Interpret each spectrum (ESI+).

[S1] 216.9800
97.1012  30
119.0854  26
133.1010  33
157.1011  48
161.0598  36
170.9763  115 C8H5Cl2+ (loss of CH2O2)
171.1168  37
175.1121  37
198.9712  778 C9H5Cl2O+ (loss of H2O)
216.9820  1000 C9H7Cl2O2+ precursor
ID: C9H7Cl2O2+; most likely C9H6Cl2O2 as [M+H]+. No structure assigned. tR 526 s.

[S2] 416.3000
85.0286  1000 C4H5O2+
89.0597  98
99.0441  443 C5H7O2+
121.0648  136 C8H9O+
207.1019  213 C12H15O3+
273.1847  91
291.1947  87
339.2538  98 C20H35O4+ (loss of C2H7NO2)
367.1765  197
381.2636  111 C22H37O5+ (loss of H2O + NH3)
ID: C22H42NO6+; most likely C22H38O6 as [M+NH4]+. No structure assigned. A better scan would help confirm this. tR 527 s.

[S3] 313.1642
87.0441  566 C4H7O2+
89.0597  29
121.0647  1000 C8H9O+ (loss of C8H16O5)
133.0859  19
163.0753  20
207.1016  444 C12H15O3+ (loss of C4H10O3)
ID: C16H25O6+; most likely C16H24O6 as [M+H]+. No structure assigned. tR 528 s.
Candidates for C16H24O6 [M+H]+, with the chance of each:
  COc1ccc(CCC(=O)OCCOCCOCCO)cc1 (in silico), p=0.16
  something else, p=0.84

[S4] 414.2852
81.0701  96 C6H9+
87.0443  211 C4H7O2+
95.0856  109 C7H11+
121.0648  217 C8H9O+
177.1276  177 C12H17O+
207.1018  1000 C12H15O3+
263.1646  80
299.2575  116 C18H35O3+ (loss of C4H5NO3)
313.1639  254 C16H25O6+ (loss of C6H15N)
414.2836  252 C22H40NO6+ precursor
ID: C22H40NO6+; most likely C22H36O6 as [M+NH4]+. No structure assigned. tR 528 s.
Candidates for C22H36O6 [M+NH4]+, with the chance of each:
  CCOCCOCCOCCOC(=O)CCc1cc(C)c(O)c(C(C)(C)C)c1 (in silico), p=0.16
  something else, p=0.84

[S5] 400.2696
87.0442  211 C4H7O2+
121.0648  212 C8H9O+
163.0756  50 C10H11O2+
177.1274  178 C12H17O+
207.1017  994 C12H15O3+ (loss of C9H23NO3)
263.1645  127
299.1632  52
313.1643  300 C16H25O6+ (loss of C5H13N)
337.2163  1000
400.2701  124 C21H38NO6+ precursor
ID: Ion formula probably C21H38NO6+. tR 529 s.

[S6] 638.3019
87.0442  213 C4H7O2+
147.1177  59 C11H15+
155.0704  1000 C8H11O3+
173.0812  131 C8H13O4+
191.0917  64 C8H15O5+
241.1071  115 C12H17O5+
259.1178  211 C12H19O6+
277.1281  46 C12H21O7+
345.1553  127 C16H25O8+
363.1651  44 C16H27O9+
ID: Likely CC(O)CC(=O)OC(C)CC(=O)OC(C)CC(=O)OC(C)CC(=O)OC(C)CC(=O)OC(C)CC(=O)OC(C)CC(=O)O (C28H44O15, [M+NH4]+). tR 530 s.
Candidates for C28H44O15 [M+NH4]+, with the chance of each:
  CC(O)CC(=O)OC(C)CC(=O)OC(C)CC(=O)OC(C)CC(=O)OC(C)CC(=O)OC(C)CC(=O)OC(C)CC(=O)O, p=0.74
  something else, p=0.26

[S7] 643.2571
195.0632  253 C8H12NaO4+
213.0736  85 C8H14NaO5+
281.0993  378 C12H18NaO6+
299.1089  90
367.1364  229 C16H24NaO8+
385.1479  154 C16H26NaO9+
453.1742  122 C20H30NaO10+ (loss of C8H14O5)
471.1820  76
539.2108  62 C24H36NaO12+ (loss of C4H8O3)
643.2556  1000 C28H44NaO15+ precursor
ID: Tentatively CC(O)CC(=O)OC(C)CC(=O)OC(C)CC(=O)OC(C)CC(=O)OC(C)CC(=O)OC(C)CC(=O)OC(C)CC(=O)O (C28H44O15, [M+Na]+). tR 530 s.
Candidates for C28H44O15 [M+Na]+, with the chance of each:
  CC(O)CC(=O)OC(C)CC(=O)OC(C)CC(=O)OC(C)CC(=O)OC(C)CC(=O)OC(C)CC(=O)OC(C)CC(=O)O, p=0.52
  something else, p=0.48

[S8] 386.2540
87.0442  370 C4H7O2+
121.0649  341 C8H9O+
133.1013  125 C10H13+
161.0959  60 C11H13O+
163.0756  124 C10H11O2+
177.1275  508 C12H17O+ (*Cc1cc(C)c(O)c(C(C)(C)C)c1)
207.1018  1000 C12H15O3+ (loss of C8H21NO3)
237.0704  88
263.1644  211
313.1648  153 C16H25O6+ (*c1cc(CCC(=O)OCCOCCOCCO)cc(C)c1O)
ID: Likely Cc1cc(CCC(=O)OCCOCCOCCO)cc(C(C)(C)C)c1O (C20H32O6, [M+NH4]+). tR 534 s.
Candidates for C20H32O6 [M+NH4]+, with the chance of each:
  Cc1cc(CCC(=O)OCCOCCOCCO)cc(C(C)(C)C)c1O, p=0.77
  something else, p=0.23

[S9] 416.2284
85.0286  1000 C4H5O2+
87.0441  92 C4H7O2+
99.0441  484 C5H7O2+
207.1018  560 C12H15O3+
237.0758  82
293.1378  224
295.1537  247 C16H23O5+ (loss of C4H11NO3)
325.1281  327
339.2194  134
381.1923  305 C20H29O7+ (loss of H2O + NH3)
ID: C20H34NO8+; most likely C20H30O8 as [M+NH4]+. No structure assigned. tR 535 s.

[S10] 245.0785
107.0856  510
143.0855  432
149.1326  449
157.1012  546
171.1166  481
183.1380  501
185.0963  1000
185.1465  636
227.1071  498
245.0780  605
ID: Ion formula probably C12H14NaO4+. tR 538 s.

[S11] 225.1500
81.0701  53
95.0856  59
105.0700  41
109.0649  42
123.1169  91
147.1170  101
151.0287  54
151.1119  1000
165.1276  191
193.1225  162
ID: By mass alone: 165.1276 C11H17O+, 151.1119 C10H15O+, 147.1170 C11H15+, 123.1169 C9H15+, 95.0856 C7H11+, 81.0701 C6H9+. tR 538 s.

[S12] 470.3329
81.0701  146 C6H9+
89.0599  330 C4H9O2+
93.0700  162 C7H9+
99.0441  171 C5H7O2+
107.0856  156 C8H11+
133.0860  441 C6H13O3+
135.0805  124 C9H11O+
171.1381  1000 C10H19O2+
329.0707  298
421.1848  143
ID: Tentatively CCCCCCCC(=O)OCCOCCOCCOCCOCCOCCOCCO (C22H44O9, [M+NH4]+). A better scan would help confirm this. tR 539 s.
Candidates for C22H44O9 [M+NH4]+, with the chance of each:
  CCCCCCCC(=O)OCCOCCOCCOCCOCCOCCOCCO, p=0.51
  something else, p=0.49

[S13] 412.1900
131.0492  153 C9H7O+
135.0804  28
143.0259  32
161.0598  171 C10H9O2+
167.0260  1000 C9H8ClO+
185.0365  323 C9H10ClO2+
217.1225  745 C14H17O2+ (loss of C7H14ClNO3)
227.0836  648 C12H16ClO2+ (loss of C9H15NO3)
271.2271  41
363.1801  32
ID: C21H31ClNO5+; most likely C21H27ClO5 as [M+NH4]+. No structure assigned. tR 543 s.

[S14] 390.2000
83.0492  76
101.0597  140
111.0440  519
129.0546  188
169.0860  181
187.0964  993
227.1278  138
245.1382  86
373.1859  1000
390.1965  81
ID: By mass alone: 129.0546 C6H9O3+, 111.0440 C6H7O2+, 101.0597 C5H9O2+, 83.0492 C5H7O+. tR 545 s.

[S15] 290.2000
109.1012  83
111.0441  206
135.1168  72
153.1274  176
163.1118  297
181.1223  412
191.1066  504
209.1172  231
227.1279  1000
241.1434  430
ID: By mass alone: 153.1274 C10H17O+, 109.1012 C8H13+. tR 547 s.

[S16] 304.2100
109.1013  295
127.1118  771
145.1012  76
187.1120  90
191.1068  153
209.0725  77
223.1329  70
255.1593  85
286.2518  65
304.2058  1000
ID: By mass alone: 145.1012 C11H13+, 127.1118 C8H15O+, 109.1013 C8H13+. tR 549 s.

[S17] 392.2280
81.0701  74 C6H9+
85.0287  84 C4H5O2+
93.0700  73 C7H9+
111.0441  142 C6H7O2+
115.0752  100 C6H11O2+
129.0550  76 C6H9O3+
146.0816  122
201.1122  1000 C10H17O4+ (loss of C8H17NO4)
357.2078  92
375.1777  151
ID: C18H34NO8+; most likely C18H30O8 as [M+NH4]+. No structure assigned. tR 551 s.

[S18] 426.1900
83.0494  49 C5H7O+
101.0599  138 C5H9O2+
111.0442  332 C6H7O2+
129.0547  219 C6H9O3+
147.0654  54 C6H11O4+
171.1382  415 C10H19O2+
187.0967  1000 C9H15O4+
208.1334  40 C12H18NO2+
263.1046  685 C12H20ClO4+ (loss of C6H13NO4)
377.1997  36
ID: Ion formula probably C18H33ClNO8+. Another ion of the same compound would help confirm this. tR 552 s.

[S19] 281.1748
107.0856  133 C8H11+ (loss of C8H14O4)
111.0441  107 C6H7O2+ (loss of C10H18O2)
137.0598  1000 C8H9O2+ (loss of C8H16O2)
185.1326  96 C14H17+ (loss of C2H8O4)
203.1432  130 C14H19O+ (loss of C2H6O3)
213.1274  98 C15H17O+ (loss of CH8O3)
221.1176  164 C13H17O3+ (loss of C3H8O)
221.1528  82 C14H21O2+ (loss of C2H4O2)
249.1485  388 C15H21O3+ (loss of CH4O)
267.1590  449 C15H23O4+ (loss of CH2)
ID: C16H25O4+; most likely C16H24O4 as [M+H]+. No structure assigned. tR 554 s.

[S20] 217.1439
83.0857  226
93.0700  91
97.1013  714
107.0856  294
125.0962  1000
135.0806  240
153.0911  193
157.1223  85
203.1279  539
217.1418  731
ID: Tentative formulas, best first: C11H21O4+ (score 0.73, explains 86%). The first would be C11H20O4 as [M+H]+. Assuming C11H21O4+: main product ions: 203.1279 C10H19O4+, 157.1223 C9H17O2+, 153.0911 C9H13O2+, 135.0806 C9H11O+, 125.0962 C8H13O+, 107.0856 C8H11+, 97.1013 C7H13+, 93.0700 C7H9+, 83.0857 C6H11+. tR 556 s.

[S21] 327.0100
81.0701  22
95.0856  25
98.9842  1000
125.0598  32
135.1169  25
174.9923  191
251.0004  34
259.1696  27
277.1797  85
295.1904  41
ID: Ion formula probably C9H19Cl3O4P+. tR 560 s.

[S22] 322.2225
89.0598  162 C4H9O2+
111.0441  309 C6H7O2+
115.0754  206 C6H11O2+
129.0547  131 C6H9O3+ (loss of C9H23NO3)
143.0704  175 C7H11O3+ (loss of C8H21NO3)
145.1224  186 C8H17O2+ (loss of C7H15NO4)
155.0704  279 C8H11O3+ (loss of C7H21NO3)
161.0810  221 C7H13O4+ (loss of C8H19NO2)
163.1330  115 C8H19O3+ (loss of C7H13NO3)
187.0966  1000
ID: The ion is C15H32NO6+. tR 560 s.

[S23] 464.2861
79.0544  206 C6H7+
81.0700  263 C6H9+
85.0286  1000 C4H5O2+
91.0543  181 C7H7+
93.0699  308 C7H9+
95.0855  250 C7H11+
107.0855  212 C8H11+
109.1013  173 C8H13+
119.0856  195 C9H11+
133.1012  207 C10H13+
ID: Ion formula probably C22H42NO9+. tR 561 s.

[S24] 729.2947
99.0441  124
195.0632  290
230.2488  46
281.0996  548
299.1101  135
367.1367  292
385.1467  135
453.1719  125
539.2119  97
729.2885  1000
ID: By mass alone: 99.0441 C5H7O2+. tR 562 s.

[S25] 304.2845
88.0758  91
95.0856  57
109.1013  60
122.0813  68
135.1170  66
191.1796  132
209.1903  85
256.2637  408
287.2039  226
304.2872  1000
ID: By mass alone: 122.0813 C4H12NO3+, 95.0856 C7H11+, 88.0758 C4H10NO+. tR 564 s.

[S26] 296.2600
81.0700  348 C6H9+
82.0653  185 C5H8N+
86.0601  216 C4H8NO+
93.0699  185 C7H9+
95.0855  281 C7H11+
107.0856  186 C8H11+ (loss of C10H23NO2)
109.1012  196 C8H13+ (loss of C10H21NO2)
121.1012  233 C9H13+ (loss of C9H21NO2)
165.1275  255 C11H17O+ (loss of C7H17NO)
278.2477  1000 C18H32NO+ (loss of H2O)
ID: Tentatively the lipid SPB 18:3;O2 (C18H33NO2, [M+H]+). tR 565 s.

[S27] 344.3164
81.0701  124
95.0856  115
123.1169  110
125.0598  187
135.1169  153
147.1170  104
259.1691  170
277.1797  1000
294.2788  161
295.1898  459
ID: Ion formula probably C20H42NO3+. A better scan would help confirm this. Much of the strong signal is not assigned to this ion. tR 566 s.

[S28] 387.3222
81.0702  77 C6H9+
93.0700  61 C7H9+
95.0855  59 C7H11+
107.0855  86 C8H11+
109.1013  59 C8H13+
115.0867  1000 C5H11N2O+
116.0706  74 C5H10NO2+
119.0855  63 C9H11+
351.3018  103 C21H39N2O2+ (loss of 2 H2O)
369.3110  114 C21H41N2O3+ (loss of H2O)
ID: Tentatively 3-hydroxyhexadecanoyl ornithine, CCCCCCCCCCCCCC(O)CC(=O)NC(CCCN)C(=O)O or a related isomer (C21H42N2O4, [M+H]+). Likely class: Carboxylic acids and derivatives. tR 566 s.

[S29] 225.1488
109.0649  122 C7H9O+ (loss of C6H12O2)
109.1013  176 C8H13+ (loss of C5H8O3)
133.1013  171 C10H13+ (loss of C3H8O3)
137.0962  158 C9H13O+ (loss of C4H8O2)
147.1169  205 C11H15+ (loss of C2H6O3)
149.1326  250 C11H17+ (loss of C2H4O3)
151.1119  312 C10H15O+ (loss of C3H6O2)
165.1276  1000 C11H17O+ (loss of C2H4O2)
193.1224  123 C12H17O2+ (loss of CH4O)
225.1494  120 C13H21O3+ precursor
ID: C13H21O3+; most likely C13H20O3 as [M+H]+. No structure assigned. tR 567 s.

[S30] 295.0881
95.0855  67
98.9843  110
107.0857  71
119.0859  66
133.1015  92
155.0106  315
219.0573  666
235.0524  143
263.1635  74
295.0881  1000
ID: By mass alone: 95.0855 C7H11+. tR 568 s.

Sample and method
Source given for the study: environmental samples
Instrument: Q Exactive
Setting: coral reef, Moorea
Material: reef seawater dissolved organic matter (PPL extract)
Extract: solid-phase extraction (PPL)
Project: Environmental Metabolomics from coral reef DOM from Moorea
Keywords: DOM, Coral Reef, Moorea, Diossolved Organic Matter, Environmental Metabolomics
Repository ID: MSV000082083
